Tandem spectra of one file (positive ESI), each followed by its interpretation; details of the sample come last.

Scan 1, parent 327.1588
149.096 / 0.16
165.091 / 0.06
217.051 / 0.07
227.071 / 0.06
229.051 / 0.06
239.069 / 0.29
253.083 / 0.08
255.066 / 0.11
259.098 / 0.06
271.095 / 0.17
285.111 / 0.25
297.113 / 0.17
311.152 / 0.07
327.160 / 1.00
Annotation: Composition C20H23O4+; not identified further. This scan alone may not settle the call. Retention 163 s.

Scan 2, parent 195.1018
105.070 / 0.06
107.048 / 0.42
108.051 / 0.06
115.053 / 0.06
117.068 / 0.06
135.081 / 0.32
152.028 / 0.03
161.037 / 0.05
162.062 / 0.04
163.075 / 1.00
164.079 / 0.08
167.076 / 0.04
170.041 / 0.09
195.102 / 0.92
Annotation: Composition C11H15O3+; not identified further. This scan alone may not settle the call. Retention 176 s.
Structure candidates for C11H14O3 [M+H]+, most likely first: 6% 2,6-Dimethoxy-4-(1-propenyl)phenol, CC=Cc1cc(OC)c(O)c(OC)c1; 5% 3,4-dihydro-5-methoxy-2-methyl-2H-1-benzopyran-4-ol, COC1CC(C)Oc2cccc(O)c21; 89% not listed
Peaks: 105.070 C8H9+ (loss of C3H6O3); 107.048 C7H7O+ (loss of C4H8O2); 135.081 C9H11O+ (loss of C2H4O2); 163.075 C10H11O2+ (loss of CH4O); 195.102 C11H15O3+ (precursor)

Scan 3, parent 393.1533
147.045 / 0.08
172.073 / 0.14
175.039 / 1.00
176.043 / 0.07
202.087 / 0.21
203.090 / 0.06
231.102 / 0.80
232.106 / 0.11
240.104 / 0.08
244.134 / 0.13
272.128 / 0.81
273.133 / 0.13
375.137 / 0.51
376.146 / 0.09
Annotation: C20H25O8+; most likely C20H24O8 as [M+H]+. No structure assigned. This scan alone may not settle the call. Retention 168 s.
Structure candidates for C20H24O8 [M+H]+, most likely first: 7% CC(C)=CCc1c(OC2(O)C(CO)OCC(O)C2O)ccc2ccc(=O)oc12; 5% CC(C)=CCc1cc2ccc(=O)oc2cc1OC1OC(CO)C(O)C(O)C1O; 3% C=C(C)CCc1cc2ccc(=O)oc2cc1OC1OC(CO)C(O)C(O)C1O; 3% CC(C)=CCc1c(OC2OC(CO)C(O)C(O)C2O)ccc2ccc(=O)oc12; 3% CC(C)=CCc1ccc2oc(=O)c(OC3OC(CO)C(O)C(O)C3O)cc2c1; 79% not listed
Peaks: 147.045 C9H7O2+; 175.039 C10H7O3+; 231.102 C14H15O3+

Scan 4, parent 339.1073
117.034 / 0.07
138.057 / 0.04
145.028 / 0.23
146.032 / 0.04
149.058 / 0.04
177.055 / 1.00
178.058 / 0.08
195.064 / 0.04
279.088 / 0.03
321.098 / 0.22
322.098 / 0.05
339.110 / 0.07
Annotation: [M+H-H2O]+ of C16H20O9; a weak lead is HY-N2723, COc1cc(C=CC(=O)OCC2OC(O)C(O)C(O)C2O)ccc1O or something close to it. Likely class: Cinnamic acids and derivatives. Retention 164 s.
Structure candidates for C16H20O9 [M+H-H2O]+, most likely first: 19% HY-N2723, COc1cc(C=CC(=O)OCC2OC(O)C(O)C(O)C2O)ccc1O; 14% Feruloyl Hexoside, COc1cc(C=CC(=O)OC2OC(CO)C(O)C(O)C2O)ccc1O; 67% not listed
Peaks: 117.034 C8H5O+; 145.028 C9H5O2+; 177.055 C10H9O3+; 321.098 C16H17O7+ (loss of H2O); 339.110 C16H19O8+ (precursor)

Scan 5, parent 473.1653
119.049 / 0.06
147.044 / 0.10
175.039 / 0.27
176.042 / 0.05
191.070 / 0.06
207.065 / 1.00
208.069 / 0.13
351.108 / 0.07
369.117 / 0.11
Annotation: [M+H]+ of C21H28O12; a weak lead is COc1cc(C=CC(=O)OCC2OC(OC(C)(C)C(=O)O)C(O)C(O)C2O)cc(OC)c1O or something close to it. Likely class: Cinnamic acids and derivatives. Retention 160 s.
Structure candidates for C21H28O12 [M+H]+, most likely first: 52% COc1cc(C=CC(=O)OCC2OC(OC(C)(C)C(=O)O)C(O)C(O)C2O)cc(OC)c1O; 48% not listed
Peaks: 119.049 C8H7O+; 147.044 C9H7O2+; 175.039 C10H7O3+; 191.070 C11H11O3+; 207.065 C11H11O4+; 351.108 C17H19O8+; 369.117 C17H21O9+

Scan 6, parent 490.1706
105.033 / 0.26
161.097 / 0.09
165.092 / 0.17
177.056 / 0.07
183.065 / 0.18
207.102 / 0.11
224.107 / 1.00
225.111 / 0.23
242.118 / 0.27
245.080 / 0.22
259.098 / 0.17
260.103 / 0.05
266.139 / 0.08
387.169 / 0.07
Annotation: C24H28NO10+; most likely C24H27NO10 as [M+H]+. No structure assigned. This scan alone may not settle the call. Retention 177 s.
Structure candidates for C24H27NO10 [M+H]+, most likely first: 16% O=C(O)CC(=O)OCC1OC(OC(CNC(=O)c2ccccc2)c2ccccc2)C(O)C(O)C1O (in silico); 84% not listed
Peaks: 105.033 C7H5O+; 161.097 C11H13O+; 165.092 C10H13O2+; 183.065 C9H11O4+; 207.102 C12H15O3+; 224.107 C15H14NO+; 242.118 C15H16NO2+; 259.098 C15H15O4+; 266.139 C14H20NO4+

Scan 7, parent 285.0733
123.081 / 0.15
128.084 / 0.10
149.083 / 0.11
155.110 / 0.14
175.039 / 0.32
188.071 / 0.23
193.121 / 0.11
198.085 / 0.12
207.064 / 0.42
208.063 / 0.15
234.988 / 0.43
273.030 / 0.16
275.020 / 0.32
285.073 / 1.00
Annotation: Tentative composition C14H14NaO5+. This scan alone may not settle the call. Retention 160 s.

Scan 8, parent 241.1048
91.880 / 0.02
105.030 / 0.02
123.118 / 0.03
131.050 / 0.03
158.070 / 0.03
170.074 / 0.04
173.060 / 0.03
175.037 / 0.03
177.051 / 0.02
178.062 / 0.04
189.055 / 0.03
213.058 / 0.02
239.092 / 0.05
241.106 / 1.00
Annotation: Not annotated. Retention 164 s.

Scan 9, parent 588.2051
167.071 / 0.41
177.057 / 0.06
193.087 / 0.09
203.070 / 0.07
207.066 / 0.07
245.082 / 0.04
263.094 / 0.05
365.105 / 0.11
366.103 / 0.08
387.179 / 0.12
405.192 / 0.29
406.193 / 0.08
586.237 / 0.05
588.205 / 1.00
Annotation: C27H35NNaO12+; most likely C27H35NO12 as [M+Na]+. No structure assigned. This ion alone may not settle the call. Retention 140 s.
Peaks: 167.071 C9H11O3+; 177.057 C13H7N+•; 193.087 C11H13O3+; 203.070 C12H11O3+; 207.066 C11H11O4+; 245.082 C14H13O4+; 263.094 C17H13NO2+•; 365.105 C12H22NaO11+; 366.103 C13H20NO11+; 405.192 C22H29O7+; 588.205 C27H35NNaO12+ (precursor)

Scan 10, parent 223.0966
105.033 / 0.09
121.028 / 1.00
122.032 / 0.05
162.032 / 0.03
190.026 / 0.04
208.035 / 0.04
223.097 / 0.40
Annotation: C12H15O4+; most likely C12H14O4 as [M+H]+. No structure assigned. Likely class: Benzene and substituted derivatives. This scan alone may not settle the call. Retention 149 s.
Peaks: 105.033 C7H5O+; 121.028 C7H5O2+; 223.097 C12H15O4+ (precursor)

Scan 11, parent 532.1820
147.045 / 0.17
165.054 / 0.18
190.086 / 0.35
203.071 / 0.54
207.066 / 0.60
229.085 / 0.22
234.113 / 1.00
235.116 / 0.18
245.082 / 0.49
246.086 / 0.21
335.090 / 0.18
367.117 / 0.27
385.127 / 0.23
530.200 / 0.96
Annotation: Tentative composition C26H30NO11+. Retention 172 s.
Peaks: 147.045 C9H7O2+; 165.054 C9H9O3+; 190.086 C11H12NO2+; 203.071 C12H11O3+; 207.066 C11H11O4+; 234.113 C13H16NO3+; 245.082 C14H13O4+; 367.117 C21H19O6+; 385.127 C21H21O7+

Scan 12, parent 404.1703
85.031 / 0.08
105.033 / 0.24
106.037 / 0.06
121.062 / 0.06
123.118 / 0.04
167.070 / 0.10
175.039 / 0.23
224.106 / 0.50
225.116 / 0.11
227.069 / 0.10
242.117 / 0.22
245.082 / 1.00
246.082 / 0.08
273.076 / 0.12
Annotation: C21H26NO7+; most likely C21H25NO7 as [M+H]+. No structure assigned. Retention 137 s.
Structure candidates for C21H25NO7 [M+H]+, most likely first: 49% O=C(NCC(OC1OC(CO)C(O)C(O)C1O)c1ccccc1)c1ccccc1; 51% not listed
Peaks: 105.033 C7H5O+; 123.118 C9H15+; 167.070 C9H11O3+; 175.039 C10H7O3+; 224.106 C15H14NO+; 225.116 C15H15NO+•; 242.117 C15H16NO2+; 273.076 C15H13O5+

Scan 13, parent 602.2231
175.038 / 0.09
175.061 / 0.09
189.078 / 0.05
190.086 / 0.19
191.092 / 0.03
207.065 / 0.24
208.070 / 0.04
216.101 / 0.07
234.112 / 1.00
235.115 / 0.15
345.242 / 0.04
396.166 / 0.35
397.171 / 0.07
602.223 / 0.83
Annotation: Tentative composition C30H36NO12+. Retention 137 s.
Peaks: 175.038 C10H7O3+; 175.061 C7H11O5+; 190.086 C11H12NO2+; 207.065 C11H11O4+; 234.112 C13H16NO3+; 396.166 C19H26NO8+; 602.223 C30H36NO12+ (precursor)

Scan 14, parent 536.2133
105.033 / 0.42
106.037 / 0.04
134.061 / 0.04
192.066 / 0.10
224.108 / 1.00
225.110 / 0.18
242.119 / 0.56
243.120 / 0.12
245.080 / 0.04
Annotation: Tentative composition C26H34NO11+. Retention 152 s.
Peaks: 105.033 C7H5O+; 192.066 C10H10NO3+; 224.108 C15H14NO+

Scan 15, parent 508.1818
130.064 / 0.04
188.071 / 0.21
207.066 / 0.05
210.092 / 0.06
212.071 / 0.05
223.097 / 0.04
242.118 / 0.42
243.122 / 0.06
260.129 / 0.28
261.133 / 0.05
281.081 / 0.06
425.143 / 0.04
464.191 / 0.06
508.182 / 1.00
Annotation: C24H30NO11+; most likely C24H29NO11 as [M+H]+. No structure assigned. Likely class: Quinolines and derivatives. Retention 146 s.
Peaks: 130.064 C9H8N+; 188.071 C11H10NO2+; 207.066 C11H11O4+; 210.092 C14H12NO+; 212.071 C13H10NO2+; 223.097 C12H15O4+; 242.118 C15H16NO2+; 260.129 C15H18NO3+; 281.081 C17H13O4+; 464.191 C23H30NO9+ (loss of CO2); 508.182 C24H30NO11+ (precursor)

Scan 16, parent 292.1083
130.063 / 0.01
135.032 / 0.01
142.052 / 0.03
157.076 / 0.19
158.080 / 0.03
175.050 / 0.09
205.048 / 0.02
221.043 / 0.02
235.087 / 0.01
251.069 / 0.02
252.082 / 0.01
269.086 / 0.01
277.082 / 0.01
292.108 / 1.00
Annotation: Tentative composition C17H14N3O2+. This scan alone may not settle the call. Retention 178 s.
Peaks: 157.076 C10H9N2+; 175.050 C9H7N2O2+; 251.069 C14H9N3O2+•; 292.108 C17H14N3O2+ (precursor)

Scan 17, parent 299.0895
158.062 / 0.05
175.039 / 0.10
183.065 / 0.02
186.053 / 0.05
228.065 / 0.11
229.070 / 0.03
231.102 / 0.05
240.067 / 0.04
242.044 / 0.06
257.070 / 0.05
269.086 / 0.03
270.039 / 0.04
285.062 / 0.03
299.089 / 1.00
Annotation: Tentative composition C15H16NaO5+. Retention 172 s.

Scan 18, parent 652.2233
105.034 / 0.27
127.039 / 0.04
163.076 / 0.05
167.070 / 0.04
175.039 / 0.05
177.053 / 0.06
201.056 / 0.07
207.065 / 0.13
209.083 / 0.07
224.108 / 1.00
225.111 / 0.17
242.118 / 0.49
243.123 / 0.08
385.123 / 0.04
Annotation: Tentative composition C30H38NO15+. Retention 161 s.
Peaks: 105.034 C7H5O+; 127.039 C6H7O3+; 163.076 C10H11O2+; 175.039 C10H7O3+; 201.056 C12H9O3+; 207.065 C11H11O4+; 224.108 C15H14NO+; 242.118 C15H16NO2+

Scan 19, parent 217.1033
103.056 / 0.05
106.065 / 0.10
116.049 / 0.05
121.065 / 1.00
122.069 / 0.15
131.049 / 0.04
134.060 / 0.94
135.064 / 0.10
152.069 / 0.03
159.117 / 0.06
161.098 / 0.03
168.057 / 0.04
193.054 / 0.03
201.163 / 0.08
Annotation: By mass alone: 159.117 C12H15+. Retention 151 s.

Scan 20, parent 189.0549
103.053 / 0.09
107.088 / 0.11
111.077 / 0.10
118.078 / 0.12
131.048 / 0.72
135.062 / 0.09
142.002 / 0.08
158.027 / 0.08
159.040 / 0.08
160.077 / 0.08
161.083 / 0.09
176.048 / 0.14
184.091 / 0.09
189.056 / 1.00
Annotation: Composition C11H9O3+; not identified further. This scan alone may not settle the call. Retention 173 s.

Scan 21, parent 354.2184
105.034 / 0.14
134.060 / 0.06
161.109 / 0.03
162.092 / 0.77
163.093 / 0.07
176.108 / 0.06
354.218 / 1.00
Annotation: Tentatively N-[4-(3-benzamidopropylamino)butyl]benzamide, O=C(NCCCCNCCCNC(=O)c1ccccc1)c1ccccc1 (C21H27N3O2, [M+H]+). Likely class: Benzene and substituted derivatives. Retention 157 s.
Structure candidates for C21H27N3O2 [M+H]+, most likely first: 70% N-[4-(3-benzamidopropylamino)butyl]benzamide, O=C(NCCCCNCCCNC(=O)c1ccccc1)c1ccccc1; 30% not listed
Peaks: 105.034 C7H5O+; 134.060 C8H8NO+; 162.092 C10H12NO+; 354.218 C21H28N3O2+ (precursor)

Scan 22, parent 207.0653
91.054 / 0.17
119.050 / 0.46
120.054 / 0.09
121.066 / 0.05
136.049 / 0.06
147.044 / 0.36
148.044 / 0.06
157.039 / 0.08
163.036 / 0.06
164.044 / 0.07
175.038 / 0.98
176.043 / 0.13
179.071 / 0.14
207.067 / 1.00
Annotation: Neutral losses: CO to 179.071, CH4O to 175.038, C2H4O2 to 147.044. By mass alone: 91.054 C7H7+. Possible markers: 91.054 (benzyl or tropylium). Retention 149 s.

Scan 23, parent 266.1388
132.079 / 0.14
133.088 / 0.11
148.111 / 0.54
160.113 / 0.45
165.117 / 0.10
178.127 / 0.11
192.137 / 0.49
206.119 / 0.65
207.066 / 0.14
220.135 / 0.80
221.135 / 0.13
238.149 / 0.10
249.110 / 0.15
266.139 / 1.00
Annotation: Composition C14H20NO4+; not identified further. This scan alone may not settle the call. Retention 178 s.

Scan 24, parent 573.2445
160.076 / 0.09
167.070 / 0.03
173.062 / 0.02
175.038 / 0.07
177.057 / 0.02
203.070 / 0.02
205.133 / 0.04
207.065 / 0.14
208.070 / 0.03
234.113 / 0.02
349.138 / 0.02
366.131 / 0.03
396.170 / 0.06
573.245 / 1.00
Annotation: Tentative composition C29H37N2O10+. This scan alone may not settle the call. Retention 139 s.
Peaks: 160.076 C10H10NO+; 167.070 C9H11O3+; 175.038 C10H7O3+; 177.057 C13H7N+•; 203.070 C12H11O3+; 205.133 C12H17N2O+; 207.065 C11H11O4+; 234.113 C13H16NO3+; 349.138 C14H23NO9+•; 366.131 C18H22O8+•; 573.245 C29H37N2O10+ (precursor)

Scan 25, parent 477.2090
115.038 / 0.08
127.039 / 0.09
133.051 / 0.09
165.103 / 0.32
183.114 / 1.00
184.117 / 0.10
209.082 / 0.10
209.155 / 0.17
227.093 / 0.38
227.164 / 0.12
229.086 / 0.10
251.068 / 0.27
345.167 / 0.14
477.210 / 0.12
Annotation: Neutral losses: C5H8O4 to 345.167. By mass alone: 165.103 C9H13N2O+, 127.039 C6H7O3+. Retention 152 s.

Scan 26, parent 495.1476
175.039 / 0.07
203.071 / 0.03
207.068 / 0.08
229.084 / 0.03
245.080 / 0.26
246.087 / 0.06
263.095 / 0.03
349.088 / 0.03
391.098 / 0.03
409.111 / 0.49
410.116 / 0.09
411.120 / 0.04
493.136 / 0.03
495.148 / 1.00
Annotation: [M+Na]+ of C21H28O12; a weak lead is COc1cc(C=CC(=O)OCC2OC(OC(C)(C)C(=O)O)C(O)C(O)C2O)cc(OC)c1O or something close to it. Retention 160 s.
Structure candidates for C21H28O12 [M+Na]+, most likely first: 69% COc1cc(C=CC(=O)OCC2OC(OC(C)(C)C(=O)O)C(O)C(O)C2O)cc(OC)c1O; 31% not listed
Peaks: 175.039 C10H7O3+; 203.071 C12H11O3+; 229.084 C12H14NaO3+; 245.080 C14H13O4+; 246.087 C12H15NaO4+•; 409.111 C17H22NaO10+ (loss of C4H6O2); 495.148 C21H28NaO12+ (precursor)

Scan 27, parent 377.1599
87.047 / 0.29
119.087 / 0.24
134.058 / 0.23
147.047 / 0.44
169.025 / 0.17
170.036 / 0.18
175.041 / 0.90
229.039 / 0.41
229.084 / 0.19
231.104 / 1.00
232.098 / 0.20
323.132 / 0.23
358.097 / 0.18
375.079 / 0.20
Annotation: Tentative composition C20H25O7+. Some main peaks are unassigned, so the spectrum may be mixed. Retention 170 s.

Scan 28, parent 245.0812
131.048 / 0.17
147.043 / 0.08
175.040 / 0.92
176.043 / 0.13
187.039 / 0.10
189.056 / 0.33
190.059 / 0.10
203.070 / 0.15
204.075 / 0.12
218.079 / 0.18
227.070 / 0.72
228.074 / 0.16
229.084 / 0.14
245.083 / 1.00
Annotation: Neutral losses: H2O to 227.070, C2H2O to 203.070. Retention 157 s.

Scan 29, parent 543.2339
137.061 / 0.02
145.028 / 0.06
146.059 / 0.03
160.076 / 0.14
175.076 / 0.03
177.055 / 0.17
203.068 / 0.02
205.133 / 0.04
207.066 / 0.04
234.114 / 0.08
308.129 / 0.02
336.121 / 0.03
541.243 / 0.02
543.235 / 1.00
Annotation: Tentative composition C28H35N2O9+. Retention 141 s.
Peaks: 145.028 C9H5O2+; 160.076 C10H10NO+; 175.076 C11H11O2+; 177.055 C10H9O3+; 205.133 C12H17N2O+; 207.066 C11H11O4+; 234.114 C13H16NO3+; 308.129 C19H18NO3+; 336.121 C17H20O7+•; 543.235 C28H35N2O9+ (precursor)

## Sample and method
Organism or sample type: Citrus sinensis
Instrument: maXis 4G
Preparation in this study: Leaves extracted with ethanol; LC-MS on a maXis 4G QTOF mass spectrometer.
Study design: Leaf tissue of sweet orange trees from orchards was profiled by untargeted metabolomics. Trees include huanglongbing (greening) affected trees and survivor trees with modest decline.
Material: leaf
Extract: ethanol
Method: maXis 4G LC-MS
Study: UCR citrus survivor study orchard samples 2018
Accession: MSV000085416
